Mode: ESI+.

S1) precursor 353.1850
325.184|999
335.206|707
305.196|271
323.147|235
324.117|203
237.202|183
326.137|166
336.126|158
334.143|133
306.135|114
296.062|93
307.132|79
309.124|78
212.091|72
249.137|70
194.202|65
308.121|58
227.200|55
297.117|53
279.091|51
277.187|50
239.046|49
Tentative composition C21H25N2O3+. Some main peaks are unassigned, so the spectrum may be mixed. Eluted at 14.9 min.

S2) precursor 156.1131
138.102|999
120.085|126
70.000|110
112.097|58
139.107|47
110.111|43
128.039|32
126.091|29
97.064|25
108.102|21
Likely formula C7H13N3O ([M+H]+, ion C7H14N3O+). Estimated probability 0.72. Eluted at 15.2 min.
Annotated peaks: 138.102 C7H12N3+ (H2O lost)

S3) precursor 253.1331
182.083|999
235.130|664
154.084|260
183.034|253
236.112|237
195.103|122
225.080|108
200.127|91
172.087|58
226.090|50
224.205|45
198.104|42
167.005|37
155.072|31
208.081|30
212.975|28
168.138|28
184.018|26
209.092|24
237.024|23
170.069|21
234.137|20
Likely formula C16H16N2O ([M+H]+, ion C16H17N2O+). Some main peaks are unassigned, so the spectrum may be mixed. Eluted at 15.8 min.

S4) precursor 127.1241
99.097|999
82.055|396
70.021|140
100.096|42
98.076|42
Tentative composition C7H15N2+. This scan alone may not settle the call. Some main peaks are unassigned, so the spectrum may be mixed. Eluted at 19.5 min.

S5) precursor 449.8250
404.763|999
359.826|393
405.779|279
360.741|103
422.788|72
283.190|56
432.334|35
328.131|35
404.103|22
Likely inorganic or metal-containing ion. Estimated probability 0.65. Eluted at 20.3 min.

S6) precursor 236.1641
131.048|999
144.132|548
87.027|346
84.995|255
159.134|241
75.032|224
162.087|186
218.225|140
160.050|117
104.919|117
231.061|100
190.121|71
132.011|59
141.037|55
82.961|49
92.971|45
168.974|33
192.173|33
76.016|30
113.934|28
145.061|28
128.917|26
Tentative composition C14H22NO2+. Some main peaks are unassigned, so the spectrum may be mixed. Eluted at 22.6 min.

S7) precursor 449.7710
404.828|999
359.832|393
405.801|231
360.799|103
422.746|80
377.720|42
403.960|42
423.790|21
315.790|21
Likely inorganic or metal-containing ion. Estimated probability 0.65. Eluted at 24.5 min.

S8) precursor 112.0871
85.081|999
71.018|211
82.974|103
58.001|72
Tentative composition C5H10N3+. Some main peaks are unassigned, so the spectrum may be mixed. Eluted at 27.6 min.

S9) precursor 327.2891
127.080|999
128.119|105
Tentative composition C20H39O3+. Some main peaks are unassigned, so the spectrum may be mixed. Eluted at 31.3 min.

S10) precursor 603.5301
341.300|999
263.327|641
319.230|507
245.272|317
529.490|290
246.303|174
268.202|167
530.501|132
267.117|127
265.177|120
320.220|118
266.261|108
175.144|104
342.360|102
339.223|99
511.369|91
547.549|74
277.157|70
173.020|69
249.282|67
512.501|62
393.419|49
Tentative composition C39H71O4+. Some main peaks are unassigned, so the spectrum may be mixed. Eluted at 32.3 min.

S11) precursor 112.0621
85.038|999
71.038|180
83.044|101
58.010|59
Tentative composition C3H6N5+. Estimated probability 0.60. Eluted at 32.6 min.
Candidates for C3H5N5 [M+H]+, with the chance of each: 1,3,5-Triazine-2,4-diamine, Nc1ncnc(N)n1: 0.32 | not listed: 0.68

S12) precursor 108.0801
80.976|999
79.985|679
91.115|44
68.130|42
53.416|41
Tentative composition C7H10N+. Some main peaks are unassigned, so the spectrum may be mixed. Eluted at 34.2 min.

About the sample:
Organism: Trichophyton erinacei
Acquired on: Orbitrap Fusion
Medium: Sabouraud dextrose broth
Strain: IMI 101051
Material: culture broth extract
Extract: HP-20 resin, acetone eluate
Data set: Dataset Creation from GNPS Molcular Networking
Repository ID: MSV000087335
